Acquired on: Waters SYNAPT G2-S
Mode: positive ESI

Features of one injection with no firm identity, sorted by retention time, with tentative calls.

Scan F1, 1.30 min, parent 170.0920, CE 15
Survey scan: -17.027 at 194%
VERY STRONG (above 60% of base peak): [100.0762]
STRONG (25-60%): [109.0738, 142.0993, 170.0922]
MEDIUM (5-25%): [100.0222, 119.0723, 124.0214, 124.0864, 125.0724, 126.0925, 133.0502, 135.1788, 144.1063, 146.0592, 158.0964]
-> Tentative composition C7H12N3O2+.

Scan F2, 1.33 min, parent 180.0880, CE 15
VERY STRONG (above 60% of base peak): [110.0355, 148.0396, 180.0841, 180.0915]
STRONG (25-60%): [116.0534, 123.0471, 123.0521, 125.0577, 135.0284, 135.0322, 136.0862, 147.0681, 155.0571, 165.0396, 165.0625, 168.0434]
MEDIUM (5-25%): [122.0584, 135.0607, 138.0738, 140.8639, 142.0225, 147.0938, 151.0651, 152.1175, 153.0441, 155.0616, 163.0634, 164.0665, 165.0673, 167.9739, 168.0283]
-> Tentative composition C7H10N5O+. A better scan would help confirm this. Much of the strong signal is not assigned to this ion.

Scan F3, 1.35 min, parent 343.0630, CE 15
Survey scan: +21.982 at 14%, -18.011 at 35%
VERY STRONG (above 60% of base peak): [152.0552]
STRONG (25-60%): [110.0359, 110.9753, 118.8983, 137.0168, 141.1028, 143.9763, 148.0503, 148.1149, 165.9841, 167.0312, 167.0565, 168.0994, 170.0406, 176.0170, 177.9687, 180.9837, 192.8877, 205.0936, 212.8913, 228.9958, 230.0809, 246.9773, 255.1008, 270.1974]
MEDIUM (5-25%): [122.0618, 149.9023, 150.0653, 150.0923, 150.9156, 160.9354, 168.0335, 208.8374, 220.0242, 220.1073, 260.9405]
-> Candidate ion formulas, none certain: C12H16N4O4PS+ (86% of fragment height). Precursor loses C6H8O6 to 167.0312. Small ions: 150.0923 C9H12NO+.

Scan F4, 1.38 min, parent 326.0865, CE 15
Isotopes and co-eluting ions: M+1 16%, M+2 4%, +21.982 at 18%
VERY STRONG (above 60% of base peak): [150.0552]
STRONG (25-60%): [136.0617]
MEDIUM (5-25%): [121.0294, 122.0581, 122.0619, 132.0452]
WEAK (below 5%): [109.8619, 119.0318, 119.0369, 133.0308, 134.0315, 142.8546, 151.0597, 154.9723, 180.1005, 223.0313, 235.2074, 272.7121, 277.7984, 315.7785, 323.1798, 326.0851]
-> Tentative composition C14H16NO8+.
Annotated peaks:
- 121.0294: C7H5O2+
- 132.0452: C8H6NO+
- 136.0617: C4H10NO4+
- 150.0552: C8H8NO2+
- 326.0851: C14H16NO8+ (precursor)

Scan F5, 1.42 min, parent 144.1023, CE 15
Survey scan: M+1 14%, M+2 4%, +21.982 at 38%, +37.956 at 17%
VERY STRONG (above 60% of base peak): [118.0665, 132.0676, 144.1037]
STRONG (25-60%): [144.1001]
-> Tentative composition C7H14NO2+. A better scan would help confirm this.

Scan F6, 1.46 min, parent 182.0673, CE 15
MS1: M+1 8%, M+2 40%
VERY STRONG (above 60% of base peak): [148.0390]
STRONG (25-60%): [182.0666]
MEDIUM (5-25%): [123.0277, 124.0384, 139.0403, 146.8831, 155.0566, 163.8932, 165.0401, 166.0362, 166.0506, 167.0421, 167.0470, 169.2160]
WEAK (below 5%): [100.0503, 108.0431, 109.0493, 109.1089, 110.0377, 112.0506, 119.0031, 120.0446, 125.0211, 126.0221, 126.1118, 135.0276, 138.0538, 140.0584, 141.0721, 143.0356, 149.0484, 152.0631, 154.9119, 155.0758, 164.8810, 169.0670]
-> Likely formula C6H7N5O2 ([M+H]+, ion C6H8N5O2+). A better scan would help confirm this.
Annotated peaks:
- 155.0566: C5H7N4O2+
- 165.0401: C6H5N4O2+
- 166.0362: C5H4N5O2+
- 182.0666: C6H8N5O2+ (precursor)

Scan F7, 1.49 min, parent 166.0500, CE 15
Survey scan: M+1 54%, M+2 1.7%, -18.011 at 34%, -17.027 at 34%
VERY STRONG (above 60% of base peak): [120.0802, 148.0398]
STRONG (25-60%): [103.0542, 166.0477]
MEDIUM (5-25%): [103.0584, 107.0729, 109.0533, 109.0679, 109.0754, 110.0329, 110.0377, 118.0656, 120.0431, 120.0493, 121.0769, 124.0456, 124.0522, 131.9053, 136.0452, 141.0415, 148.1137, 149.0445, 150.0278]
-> Precursor loses H2O to 148.0398. Small ions: 118.0656 C8H8N+, 103.0542 C8H7+.

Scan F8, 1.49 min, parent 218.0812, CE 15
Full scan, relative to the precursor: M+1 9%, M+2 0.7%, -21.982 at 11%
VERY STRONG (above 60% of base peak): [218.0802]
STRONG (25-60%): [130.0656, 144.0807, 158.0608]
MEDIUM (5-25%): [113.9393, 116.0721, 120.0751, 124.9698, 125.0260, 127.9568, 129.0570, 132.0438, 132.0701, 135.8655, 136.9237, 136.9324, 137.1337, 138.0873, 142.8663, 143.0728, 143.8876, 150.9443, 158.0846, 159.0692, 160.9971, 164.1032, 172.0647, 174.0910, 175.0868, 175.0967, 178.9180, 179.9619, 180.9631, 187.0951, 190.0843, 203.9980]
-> Tentative composition C12H12NO3+.

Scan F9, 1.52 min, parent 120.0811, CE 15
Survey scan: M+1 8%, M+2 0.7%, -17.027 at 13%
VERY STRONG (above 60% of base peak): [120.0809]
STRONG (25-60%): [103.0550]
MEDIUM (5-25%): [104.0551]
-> Tentative composition C8H10N+.
Annotated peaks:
- 103.0550: C8H7+
- 120.0809: C8H10N+ (precursor)

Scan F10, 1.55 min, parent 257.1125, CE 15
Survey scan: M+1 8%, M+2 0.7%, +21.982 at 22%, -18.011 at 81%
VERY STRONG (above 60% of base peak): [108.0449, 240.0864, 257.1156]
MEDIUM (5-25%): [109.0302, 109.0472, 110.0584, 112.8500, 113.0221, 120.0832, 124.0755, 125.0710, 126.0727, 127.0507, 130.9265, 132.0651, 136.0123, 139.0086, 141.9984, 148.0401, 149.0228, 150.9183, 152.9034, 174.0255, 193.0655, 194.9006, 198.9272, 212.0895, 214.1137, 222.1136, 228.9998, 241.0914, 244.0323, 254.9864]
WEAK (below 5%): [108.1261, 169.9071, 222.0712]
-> Tentative composition C11H17N2O5+. A better scan would help confirm this.
Annotated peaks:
- 108.0449: C6H6NO+
- 113.0221: C5H5O3+
- 124.0755: C7H10NO+
- 125.0710: C6H9N2O+
- 127.0507: C5H7N2O2+
- 132.0651: C5H10NO3+
- 148.0401: C8H6NO2+
- 149.0228: C8H5O3+
- 240.0864: C11H14NO5+
- 257.1156: C11H17N2O5+ (precursor)
Candidates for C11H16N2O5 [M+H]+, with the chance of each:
- 1-(beta-Ribofuranosyl)-1,4-dihydronicotinamide, NC(=O)C1=CN(C2OC(CO)C(O)C2O)C=CC1: 0.31
- NC(=O)C1=CN(C2OC(CO)C(O)C2O)CC=C1: 0.05
- NC(=O)C1=CC=CN(C2OC(CO)C(O)C2O)C1: 0.04
- not listed: 0.60

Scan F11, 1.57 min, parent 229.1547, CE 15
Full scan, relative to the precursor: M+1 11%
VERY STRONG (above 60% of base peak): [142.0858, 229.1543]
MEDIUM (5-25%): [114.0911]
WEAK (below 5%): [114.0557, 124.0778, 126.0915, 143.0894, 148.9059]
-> [M+H]+ of C11H20N2O3; best candidate, uncertain: Tmap, CC(C(=O)N1CCCC1C(=O)[O-])[N+](C)(C)C. A better scan would help confirm this.
Annotated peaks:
- 114.0557: C5H8NO2+
- 114.0911: C6H12NO+
- 142.0858: C7H12NO2+
- 229.1543: C11H21N2O3+ (precursor)
Candidates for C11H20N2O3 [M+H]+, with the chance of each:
- Tmap, CC(C(=O)N1CCCC1C(=O)[O-])[N+](C)(C)C: 0.67
- not listed: 0.33

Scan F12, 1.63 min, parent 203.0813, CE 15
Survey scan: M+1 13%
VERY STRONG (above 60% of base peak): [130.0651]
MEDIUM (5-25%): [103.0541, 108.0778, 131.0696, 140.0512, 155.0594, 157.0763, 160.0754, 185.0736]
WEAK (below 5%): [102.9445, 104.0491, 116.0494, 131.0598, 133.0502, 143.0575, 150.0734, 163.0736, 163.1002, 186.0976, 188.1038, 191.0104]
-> Likely formula C11H10N2O2 ([M+H]+, ion C11H11N2O2+). A better scan would help confirm this.
Annotated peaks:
- 103.0541: C8H7+
- 104.0491: C7H6N+
- 116.0494: C8H6N+
- 130.0651: C9H8N+
- 155.0594: C10H7N2+
- 157.0763: C10H9N2+
- 160.0754: C10H10NO+

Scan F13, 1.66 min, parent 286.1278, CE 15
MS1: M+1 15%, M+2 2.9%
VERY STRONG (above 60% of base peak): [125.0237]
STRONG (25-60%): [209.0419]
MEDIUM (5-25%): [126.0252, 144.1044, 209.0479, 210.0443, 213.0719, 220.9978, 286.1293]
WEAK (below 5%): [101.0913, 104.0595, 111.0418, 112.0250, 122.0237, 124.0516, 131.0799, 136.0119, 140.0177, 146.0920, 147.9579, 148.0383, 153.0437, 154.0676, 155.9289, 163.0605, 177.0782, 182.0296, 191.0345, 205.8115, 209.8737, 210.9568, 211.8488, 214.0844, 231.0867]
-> Candidate ion formulas, none certain: C13H20NO6+ (37% of fragment height).

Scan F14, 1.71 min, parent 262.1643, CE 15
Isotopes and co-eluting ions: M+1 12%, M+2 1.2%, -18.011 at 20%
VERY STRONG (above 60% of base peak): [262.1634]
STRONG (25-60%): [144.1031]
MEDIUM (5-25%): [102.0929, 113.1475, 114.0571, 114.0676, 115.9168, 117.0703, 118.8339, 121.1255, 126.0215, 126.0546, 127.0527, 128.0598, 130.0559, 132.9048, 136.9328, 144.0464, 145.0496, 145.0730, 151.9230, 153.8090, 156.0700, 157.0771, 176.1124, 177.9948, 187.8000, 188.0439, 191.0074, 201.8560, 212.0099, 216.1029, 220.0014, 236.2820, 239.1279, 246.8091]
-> Small ions: 144.1031 C7H14NO2+, 117.0703 C9H9+, 102.0929 C5H12NO+.

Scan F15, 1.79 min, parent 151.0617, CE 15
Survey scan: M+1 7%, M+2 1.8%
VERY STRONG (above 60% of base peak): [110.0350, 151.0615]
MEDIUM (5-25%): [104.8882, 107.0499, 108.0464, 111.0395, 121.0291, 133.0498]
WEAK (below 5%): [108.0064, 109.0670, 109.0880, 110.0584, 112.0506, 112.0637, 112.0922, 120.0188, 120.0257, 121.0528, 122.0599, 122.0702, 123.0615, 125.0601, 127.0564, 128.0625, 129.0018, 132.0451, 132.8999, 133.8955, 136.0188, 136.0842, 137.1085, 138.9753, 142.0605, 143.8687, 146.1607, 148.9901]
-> Tentative composition C6H7N4O+.
Annotated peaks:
- 110.0350: C4H4N3O+
- 112.0506: C4H6N3O+
- 133.0498: C6H5N4+
- 151.0615: C6H7N4O+ (precursor)
Candidates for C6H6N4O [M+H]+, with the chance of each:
- 1-Methylhypoxanthine, Cn1cnc2nc[nH]c2c1=O: 0.28
- 8-methyl-1,5-dihydropurin-6-one, CC1=NC2C(=O)NC=NC2=N1: 0.04
- not listed: 0.68

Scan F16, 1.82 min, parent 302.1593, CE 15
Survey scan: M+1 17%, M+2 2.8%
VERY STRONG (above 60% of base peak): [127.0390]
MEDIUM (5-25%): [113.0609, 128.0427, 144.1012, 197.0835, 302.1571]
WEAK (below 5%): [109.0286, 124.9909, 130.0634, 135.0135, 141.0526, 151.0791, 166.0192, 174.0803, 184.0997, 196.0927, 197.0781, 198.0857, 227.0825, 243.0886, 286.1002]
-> Tentative composition C14H24NO6+. A better scan would help confirm this.
Annotated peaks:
- 109.0286: C6H5O2+
- 113.0609: C6H9O2+
- 127.0390: C6H7O3+
- 144.1012: C7H14NO2+
- 302.1571: C14H24NO6+ (precursor)
